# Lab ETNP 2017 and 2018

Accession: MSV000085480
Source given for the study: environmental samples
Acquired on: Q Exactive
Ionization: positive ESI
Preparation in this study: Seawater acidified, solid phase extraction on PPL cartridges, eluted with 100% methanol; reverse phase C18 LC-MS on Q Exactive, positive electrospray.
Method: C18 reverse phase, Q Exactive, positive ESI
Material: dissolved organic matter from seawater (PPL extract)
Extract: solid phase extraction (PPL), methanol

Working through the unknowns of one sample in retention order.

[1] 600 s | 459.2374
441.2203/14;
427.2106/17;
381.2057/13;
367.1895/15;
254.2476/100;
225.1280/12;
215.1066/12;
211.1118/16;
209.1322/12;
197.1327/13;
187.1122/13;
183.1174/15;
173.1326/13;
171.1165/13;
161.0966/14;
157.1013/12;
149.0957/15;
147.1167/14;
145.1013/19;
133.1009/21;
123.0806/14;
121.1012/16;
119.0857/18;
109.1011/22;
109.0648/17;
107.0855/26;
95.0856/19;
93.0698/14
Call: Precursor loses CH4O to 427.2106. Fragments with one fitting formula: 173.1326 C13H17+, 171.1165 C13H15+, 157.1013 C12H13+, 149.0957 C10H13O+, 147.1167 C11H15+, 145.1013 C11H13+, 133.1009 C10H13+, 123.0806 C8H11O+, 121.1012 C9H13+, 119.0857 C9H11+, 109.1011 C8H13+, 109.0648 C7H9O+, 107.0855 C8H11+, 95.0856 C7H11+, 93.0698 C7H9+.

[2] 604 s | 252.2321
252.2288/35;
235.2056/40 = C16H27O+ loss of NH3;
217.1952/56 = C16H25+ loss of H2O + NH3;
210.1571/22;
192.1464/100;
174.1358/22;
164.1515/29;
161.1328/21;
151.1481/18 = C11H19+ loss of C5H11NO;
150.0266/29;
149.0236/22;
147.1166/27;
137.1326/18 = C10H17+ loss of C6H13NO;
135.1168/34 = C10H15+ loss of C6H15NO;
133.1011/40 = C10H13+ loss of C6H17NO;
123.1169/25 = C9H15+ loss of C7H15NO;
122.1043/32;
121.1011/44 = C9H13+ loss of C7H17NO;
119.0855/25 = C9H11+ loss of C7H19NO;
109.1012/56 = C8H13+ loss of C8H17NO;
107.0855/27 = C8H11+ loss of C8H19NO;
105.0698/18 = C8H9+ loss of C8H21NO;
97.1012/28 = C7H13+ loss of C9H17NO;
95.0855/92 = C7H11+ loss of C9H19NO;
93.0698/27 = C7H9+ loss of C9H21NO;
91.0543/18 = C7H7+ loss of C9H23NO;
83.0857/32 = C6H11+ loss of C10H19NO;
81.0700/78 = C6H9+ loss of C10H21NO
Call: Likely formula C16H29NO ([M+H]+, ion C16H30NO+).

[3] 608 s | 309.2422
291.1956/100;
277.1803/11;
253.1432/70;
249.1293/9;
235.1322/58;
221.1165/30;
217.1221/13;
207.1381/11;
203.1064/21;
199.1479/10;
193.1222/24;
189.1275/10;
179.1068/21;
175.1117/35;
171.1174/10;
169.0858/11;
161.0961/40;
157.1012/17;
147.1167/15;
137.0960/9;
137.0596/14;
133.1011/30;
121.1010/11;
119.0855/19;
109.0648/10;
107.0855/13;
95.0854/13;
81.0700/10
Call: Ion formula probably C19H33O3+. Some main peaks are unassigned, so the spectrum may be mixed.

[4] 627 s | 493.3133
493.3137/100 = C26H46NaO7+ precursor;
461.2487/5;
457.2169/8;
357.1480/46;
337.2160/5 = C23H29O2+ loss of C3H17NaO5;
281.1547/6;
201.1270/5 = C14H17O+;
195.1176/5 = C15H15+;
185.1322/6 = C14H17+;
171.1172/7 = C13H15+;
159.1170/7 = C12H15+;
157.1010/8 = C12H13+;
147.1165/8 = C11H15+;
145.1015/9 = C11H13+;
135.0805/8 = C9H11O+;
133.1013/5 = C10H13+;
123.0802/7 = C8H11O+;
121.1013/12 = C9H13+;
121.0646/8 = C8H9O+;
119.0857/9 = C9H11+;
116.0526/7;
109.1011/5 = C8H13+;
109.0646/6 = C7H9O+;
107.0857/5 = C8H11+;
95.0855/9 = C7H11+;
93.0699/7 = C7H9+;
88.0217/7;
81.0701/8 = C6H9+
Call: Composition C26H46NaO7+; not identified further. This ion alone may not settle the call.

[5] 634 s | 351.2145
351.2098/100;
333.2424/31;
319.2252/73;
301.2159/42;
291.1740/32;
273.2221/31;
261.1491/35;
241.1579/30 = C17H21O+ loss of CH11NaO4;
209.1327/29 = C16H17+ loss of C2H15NaO5;
173.1326/32 = C13H17+ loss of C5H15NaO5;
171.1170/35 = C13H15+ loss of C5H17NaO5;
159.1169/40 = C12H15+ loss of C6H17NaO5;
157.1012/36 = C12H13+ loss of C6H19NaO5;
145.1013/31 = C11H13+;
133.1013/44 = C10H13+;
133.0647/28 = C9H9O+;
123.1168/31 = C9H15+;
123.0804/36 = C8H11O+;
121.1013/64 = C9H13+;
119.0856/34 = C9H11+;
109.1012/50 = C8H13+;
109.0650/33 = C7H9O+;
107.0858/43 = C8H11+;
99.0442/36 = C5H7O2+;
95.0855/59 = C7H11+;
93.0700/38 = C7H9+;
83.0493/27 = C5H7O+;
81.0700/48 = C6H9+
Call: Ion formula probably C18H32NaO5+. This ion alone may not settle the call.

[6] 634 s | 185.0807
170.1095/7;
157.1008/9;
143.0854/5;
135.1171/4;
129.0700/5;
129.0182/100 = C5H5O4+ loss of C4H8;
121.1014/4;
117.9799/6;
116.9721/6;
114.9565/4;
111.0804/4 = C7H11O+ loss of C2H2O3;
107.0855/7 = C8H11+ loss of CH2O4;
97.0649/6 = C6H9O+ loss of C3H4O3;
93.0699/4 = C7H9+ loss of C2H4O4;
87.0078/4 = C3H3O3+ loss of C6H10O;
83.0856/5 = C6H11+ loss of C3H2O4
Call: Likely formula C9H12O4 ([M+H]+, ion C9H13O4+).

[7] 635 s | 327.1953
327.1948/100 = C21H27O3+ precursor;
310.3109/72;
309.2443/26;
309.1482/24;
295.2268/63;
295.1695/38 = C20H23O2+ loss of CH4O;
286.3110/30;
277.2161/92;
267.1743/36 = C19H23O+ loss of C2H4O2;
267.1384/18 = C18H19O2+ loss of C3H8O;
259.2064/32;
225.1269/20 = C16H17O+ loss of C5H10O2;
159.1170/21 = C12H15+ loss of C9H12O3;
149.1321/20 = C11H17+ loss of C10H10O3;
147.1165/20 = C11H15+ loss of C10H12O3;
145.1009/20 = C11H13+ loss of C10H14O3;
135.1167/39 = C10H15+ loss of C11H12O3;
133.1012/28 = C10H13+ loss of C11H14O3;
121.1010/52 = C9H13+;
119.0852/25 = C9H11+;
109.1013/35 = C8H13+;
107.0854/39 = C8H11+;
105.0699/21 = C8H9+;
95.0855/52 = C7H11+;
93.0700/43 = C7H9+;
83.0858/22 = C6H11+;
81.0699/45 = C6H9+;
79.0544/18 = C6H7+
Call: Ion formula probably C21H27O3+.

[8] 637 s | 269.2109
237.1849/100 = C15H25O2+ loss of CH4O;
209.1900/39 = C14H25O+ loss of C2H4O2;
181.1223/60 = C11H17O2+ loss of C5H12O;
167.1067/5 = C10H15O2+ loss of C6H14O;
153.1273/18 = C10H17O+ loss of C6H12O2;
135.1167/8 = C10H15+ loss of C6H14O3;
125.0597/79 = C7H9O2+ loss of C9H20O;
111.0442/5 = C6H7O2+ loss of C10H22O
Call: Likely formula C16H28O3 ([M+H]+, ion C16H29O3+).
